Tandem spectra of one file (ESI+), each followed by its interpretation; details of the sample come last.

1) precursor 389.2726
strong (>30%): 145.1023 [C11H13+] 147.1181 [C11H15+] 325.2562 [C23H33O+ (CH2O2 + H2O lost)] 353.2512 [C24H33O2+ (2 H2O lost)]
medium (5-30%): 105.0705 [C8H9+] 107.0862 [C8H11+] 119.0865 [C9H11+] 133.1019 [C10H13+] 148.1211 157.1026 [C12H13+] 159.1183 [C12H15+] 161.1339 [C12H17+] 165.1289 [C11H17O+] 171.1183 [C13H15+] 173.1341 [C13H17+] 185.1341 [C14H17+] 197.1342 [C15H17+] 199.1498 [C15H19+] 211.1501 [C16H19+] 213.1657 [C16H21+] 229.1608 [C16H21O+] 243.1406 [C16H19O2+] 307.2450 [C23H31+ (CH6O4 lost)] 308.2477 326.2593 335.2407 [C24H31O+ (3 H2O lost)] 354.2549 371.2619 [C24H35O3+ (H2O lost)]
[M+H]+ of C24H36O4; best candidate, uncertain: 3,12-Diketocholanic acid, CC(CCC(=O)O)C1CCC2C3CCC4CC(=O)CCC4(C)C3CC(=O)C12C. RT = 343 s.
Chance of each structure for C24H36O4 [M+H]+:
0.69 3,12-Diketocholanic acid, CC(CCC(=O)O)C1CCC2C3CCC4CC(=O)CCC4(C)C3CC(=O)C12C
0.03 7,12-Dioxo-5beta-cholan-24-oic acid, CC(CCC(=O)O)C1CCC2C3C(=O)CC4CCCCC4(C)C3CC(=O)C12C
0.28 something else

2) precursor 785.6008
strong (>30%): 357.2831 [C24H37O2+]
medium (5-30%): 339.2722 [C24H35O+] 355.2674 [C24H35O2+] 358.2864 373.2781 [C24H37O3+]
weak (<5%): 195.1398 215.1814 243.2135 321.2612 337.2561 356.2708 359.2893 375.2935
Ion formula C48H81O8+; adduct and structure open. A better scan would help confirm this. RT = 360 s.
Chance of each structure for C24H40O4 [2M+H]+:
0.30 Deoxycholic acid, CC(CCC(=O)O)C1CCC2C3CCC4CC(O)CCC4(C)C3CC(O)C12C
0.12 ChenoDeoxyCholic acid, CC(CCC(=O)O)C1CCC2C3C(O)CC4CC(O)CCC4(C)C3CCC12C
0.05 Hyodeoxycholic acid, CC(CCC(=O)O)C1CCC2C3CC(O)C4CC(O)CCC4(C)C3CCC12C
0.04 CC(CCC(=O)O)C1CCC2C3CCC4CC(O)CCC4(C)C3C(O)CC12C
0.03 1beta,3alpha-Dihydroxy-5beta-cholan-24-oic Acid, CC(CCC(=O)O)C1CCC2C3CCC4CC(O)CC(O)C4(C)C3CCC12C
0.46 something else

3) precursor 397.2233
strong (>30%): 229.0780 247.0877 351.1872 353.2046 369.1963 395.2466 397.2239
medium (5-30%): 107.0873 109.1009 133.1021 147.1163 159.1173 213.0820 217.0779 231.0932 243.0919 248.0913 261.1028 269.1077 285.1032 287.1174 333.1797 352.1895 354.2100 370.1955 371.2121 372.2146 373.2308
Ion formula probably C19H34NaO7+. This spectrum alone may not be enough to confirm it. Some main peaks are unassigned, so the spectrum may be mixed. RT = 355 s

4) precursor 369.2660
strong (>30%): 109.1018 [C8H13+] 229.1455 [C12H21O4+] 247.0885 277.2188 [C18H29O2+ (C3H8O3 lost)]
medium (5-30%): 67.0568 81.0706 [C6H9+] 93.0707 [C7H9+] 95.0879 105.0705 [C8H9+] 107.0850 [C8H11+] 119.0855 [C9H11+] 121.1012 [C9H13+] 133.1025 [C10H13+] 135.1176 [C10H15+] 145.1030 [C11H13+] 147.1176 [C11H15+] 151.1136 [C10H15O+] 173.1198 [C9H17O3+] 217.0779 229.0771 230.1479 231.0938 269.1768 [C15H25O4+] 349.1725 351.1882 353.2044 367.2070 369.2635 [precursor]
Ion C21H37O5+, likely [M+H]+ of C21H36O5; structure open. RT = 331 s

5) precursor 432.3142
strong (>30%): 137.0473 139.0505
medium (5-30%): 107.0863 [C8H11+] 109.1003 [C8H13+] 121.0406 123.1168 [C9H15+] 125.0967 [C8H13O+] 133.0999 [C10H13+] 136.0621 [C4H10NO4+] 145.1001 [C11H13+] 147.1176 [C11H15+] 149.1333 [C11H17+] 157.1002 [C12H13+] 159.1179 [C12H15+] 161.1334 [C12H17+] 163.1105 [C11H15O+] 183.1181 [C14H15+] 189.1124 [C9H17O4+] 201.1633 [C15H21+] 227.1308 245.1409 335.1859 339.2746 381.3203 417.2682 429.2871 430.2699 430.3729
Ion formula probably C26H42NO4+. RT = 319 s

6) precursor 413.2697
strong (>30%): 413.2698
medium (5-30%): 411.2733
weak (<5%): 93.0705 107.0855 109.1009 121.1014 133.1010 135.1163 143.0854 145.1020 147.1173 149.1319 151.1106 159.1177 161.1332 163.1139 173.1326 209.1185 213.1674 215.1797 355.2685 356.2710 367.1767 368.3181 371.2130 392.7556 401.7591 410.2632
Ion formula probably C24H38NaO4+. A better scan would help confirm this. RT = 326 s

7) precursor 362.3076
strong (>30%): 91.0547 [C7H7+] 270.2450 [C16H32NO2+ (C7H8 lost)] 362.3085 [precursor]
medium (5-30%): 105.0337 [C7H5O+] 163.0755 [C10H11O2+] 271.2486
weak (<5%): 92.0571 107.0863 119.0863 133.1007 164.0809 245.0730 295.1238
Tentatively C[N+](C)(CCCCCCCCCCCCCC(=O)O)Cc1ccccc1 or a related isomer (C23H40NO2, [M]+). RT = 314 s.
Chance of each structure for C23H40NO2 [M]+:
0.57 C[N+](C)(CCCCCCCCCCCCCC(=O)O)Cc1ccccc1
0.03 Benzyl-(1-ethoxycarbonyl-undecyl)-dimethyl-ammonium, CCCCCCCCCCC(C(=O)OCC)[N+](C)(C)Cc1ccccc1
0.40 something else

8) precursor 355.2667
strong (>30%): 93.0702 [C7H9+] 105.0338 [C7H5O+] 105.0694 [C8H9+] 107.0867 [C8H11+] 109.1016 [C8H13+] 121.1018 [C9H13+] 133.1027 [C10H13+] 149.0613 [C9H9O2+] 159.1172 [C12H15+] 261.2238 [C18H29O+ (C6H6O lost)] 263.0853 319.2313 337.2086
medium (5-30%): 81.0701 [C6H9+] 95.0853 [C7H11+] 125.0967 [C8H13O+] 135.1169 [C10H15+] 137.0969 [C9H13O+] 147.1172 [C11H15+] 149.1334 [C11H17+] 175.1143 [C12H15O+] 209.1543 [C13H21O2+] 215.1796 [C16H23+] 245.0729 291.2342 [C19H31O2+ (C5H4 lost)] 337.2539 [C24H33O+ (H2O lost)] 353.2025 353.2300
Ion formula probably C24H35O2+. RT = 363 s

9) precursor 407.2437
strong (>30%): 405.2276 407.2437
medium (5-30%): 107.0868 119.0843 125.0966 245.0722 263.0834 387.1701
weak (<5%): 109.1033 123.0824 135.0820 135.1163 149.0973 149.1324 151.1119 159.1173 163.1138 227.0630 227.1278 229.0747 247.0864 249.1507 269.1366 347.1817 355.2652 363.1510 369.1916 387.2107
By mass alone: 123.0824 C8H11O+, 109.1033 C8H13+, 107.0868 C8H11+. No formula scored well. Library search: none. RT = 315 s

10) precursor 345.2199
strong (>30%): 146.0606 [C9H8NO+] 284.2041 [C19H26NO+ (CH3NO2 lost)] 285.1991 [C18H25N2O+ (C2H4O2 lost)] 345.2181 [precursor]
medium (5-30%): 91.0546 [C7H7+] 105.0339 [C7H5O+] 147.0560 [C8H7N2O+] 161.0725 [C9H9N2O+] 162.0556 [C9H8NO2+] 163.0771 [C10H11O2+] 170.0597 [C11H8NO+] 172.0394 [C10H6NO2+] 184.0760 [C12H10NO+] 187.0882 [C11H11N2O+] 199.0894 [C12H11N2O+] 205.0612 [C10H9N2O3+] 206.0691 216.0660 [C12H10NO3+] 219.0774 [C11H11N2O3+] 256.2640 286.2010
weak (<5%): 123.0561 173.0745 185.0746 198.0914 200.0971 201.1044 207.0765 [C10H11N2O3+]
Ion C20H29N2O3+, likely [M+H]+ of C20H28N2O3; structure open. RT = 320 s

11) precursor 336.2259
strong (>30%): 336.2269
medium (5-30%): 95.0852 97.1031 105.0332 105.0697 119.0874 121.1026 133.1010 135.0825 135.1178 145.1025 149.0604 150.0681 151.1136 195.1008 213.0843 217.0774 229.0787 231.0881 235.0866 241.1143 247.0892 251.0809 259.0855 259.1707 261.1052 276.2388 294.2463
By mass alone: 135.1178 C10H15+, 121.1026 C9H13+, 97.1031 C7H13+. No formula scored well. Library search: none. RT = 349 s

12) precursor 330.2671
strong (>30%): 109.1019 [C8H13+] 149.0609 [C9H9O2+] 229.0777 247.0883
medium (5-30%): 79.0562 [C6H7+] 81.0705 [C6H9+] 83.0499 [C5H7O+] 91.0551 [C7H7+] 93.0706 [C7H9+] 95.0863 [C7H11+] 105.0342 [C7H5O+] 105.0708 [C8H9+] 107.0867 [C8H11+] 119.0860 [C9H11+] 121.1012 [C9H13+] 133.1021 [C10H13+] 135.1169 [C10H15+] 137.0977 [C9H13O+] 139.1130 [C9H15O+] 147.1187 [C11H15+] 193.1228 211.0662 217.0784 231.0913 243.0920 261.1031 277.2170 [C18H29O2+ (2 H2O + NH3 lost)] 285.1033
Ion C18H36NO4+, likely [M+NH4]+ of C18H32O4; structure open. RT = 350 s

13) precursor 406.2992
strong (>30%): 147.1179 [C11H15+] 325.2557 [C23H33O+ (CH7NO3 lost)] 353.2508 [C24H33O2+ (2 H2O + NH3 lost)] 371.2610 [C24H35O3+ (H2O + NH3 lost)]
medium (5-30%): 133.1010 [C10H13+] 145.1021 [C11H13+] 148.1215 159.1173 [C12H15+] 161.1337 [C12H17+] 165.1292 [C11H17O+] 197.1339 [C15H17+] 199.1504 [C15H19+] 211.1505 [C16H19+] 213.1651 [C16H21+] 229.1606 [C16H21O+] 243.1399 307.2451 [C23H31+ (CH9NO4 lost)] 326.2593 335.2411 [C24H31O+ (H9NO3 lost)] 354.2539 372.2652
weak (<5%): 105.0692 [C8H9+] 107.0858 [C8H11+] 157.1018 [C12H13+] 185.1339 [C14H17+] 201.1660 [C15H21+] 308.2463 336.2450
Tentatively 3,12-Diketocholanic acid, CC(CCC(=O)O)C1CCC2C3CCC4CC(=O)CCC4(C)C3CC(=O)C12C or a related isomer (C24H36O4, [M+NH4]+). Likely class: Steroids and steroid derivatives. This ion alone may not settle the call. RT = 344 s

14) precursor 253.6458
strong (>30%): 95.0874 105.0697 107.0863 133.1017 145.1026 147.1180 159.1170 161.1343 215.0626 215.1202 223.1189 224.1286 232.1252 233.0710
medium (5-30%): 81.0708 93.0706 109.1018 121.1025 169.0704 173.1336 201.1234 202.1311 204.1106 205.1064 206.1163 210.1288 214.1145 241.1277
No formula scored well. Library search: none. RT = 339 s

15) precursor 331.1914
strong (>30%): 105.0336 [C7H5O+] 149.0605 [C9H9O2+]
medium (5-30%): 79.0554 [C6H7+] 81.0700 [C6H9+] 83.0854 [C6H11+] 91.0548 [C7H7+] 93.0698 [C7H9+] 95.0864 [C7H11+] 105.0708 [C8H9+] 107.0861 [C8H11+] 109.1012 [C8H13+] 119.0877 [C9H11+] 121.1023 [C9H13+] 125.0978 [C8H13O+] 131.0868 [C10H11+] 133.1033 [C10H13+] 147.1193 149.1320 [C11H17+] 150.0632 151.1130 [C10H15O+] 155.1086 [C9H15O2+] 217.0787 229.0765 231.0928 247.0876 287.1184 329.1757 331.1899 [precursor]
Ion C20H27O4+, likely [M+H]+ of C20H26O4; structure open. RT = 354 s

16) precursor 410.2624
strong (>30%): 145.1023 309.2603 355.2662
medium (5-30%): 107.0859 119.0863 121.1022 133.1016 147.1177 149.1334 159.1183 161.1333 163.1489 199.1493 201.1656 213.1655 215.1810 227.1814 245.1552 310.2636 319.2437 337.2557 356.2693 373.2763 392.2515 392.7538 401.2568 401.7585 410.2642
Losses from the precursor: H2O to 392.2515. By mass alone: 149.1334 C11H17+, 121.1022 C9H13+. No formula scored well. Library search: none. RT = 337 s

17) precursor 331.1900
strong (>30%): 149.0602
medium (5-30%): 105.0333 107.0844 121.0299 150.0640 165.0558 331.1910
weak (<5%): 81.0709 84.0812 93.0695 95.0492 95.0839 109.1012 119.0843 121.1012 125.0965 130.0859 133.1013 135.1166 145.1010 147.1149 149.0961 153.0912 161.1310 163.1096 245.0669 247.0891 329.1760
Ranked ion formulas (unconfirmed): C15H27N2O6+ (90% of fragment height). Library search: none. RT = 308 s

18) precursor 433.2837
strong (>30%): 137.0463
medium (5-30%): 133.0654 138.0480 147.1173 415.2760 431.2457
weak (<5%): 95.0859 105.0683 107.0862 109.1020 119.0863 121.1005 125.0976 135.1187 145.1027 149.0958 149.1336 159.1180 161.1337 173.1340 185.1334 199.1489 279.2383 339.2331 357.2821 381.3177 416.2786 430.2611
Ranked ion formulas (unconfirmed): C23H37N4O4+ (88% of fragment height); C28H37N2O2+ (88% of fragment height). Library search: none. RT = 332 s

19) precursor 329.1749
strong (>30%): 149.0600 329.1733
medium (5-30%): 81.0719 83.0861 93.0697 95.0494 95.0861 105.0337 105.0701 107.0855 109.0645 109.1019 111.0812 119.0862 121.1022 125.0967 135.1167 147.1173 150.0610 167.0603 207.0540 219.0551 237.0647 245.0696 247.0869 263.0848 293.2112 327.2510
By mass alone: 121.1022 C9H13+, 83.0861 C6H11+, 81.0719 C6H9+. Ranked ion formulas (unconfirmed): C20H25O4+ (70% of fragment height). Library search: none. RT = 322 s

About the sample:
Species: Homo sapiens
Instrument: impact
Extract: methanol-water (1:1)
Material: feces
Clinical group: type 1 diabetes
Method: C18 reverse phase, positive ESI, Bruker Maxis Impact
Dataset: SEED Grants - - Fecal
MassIVE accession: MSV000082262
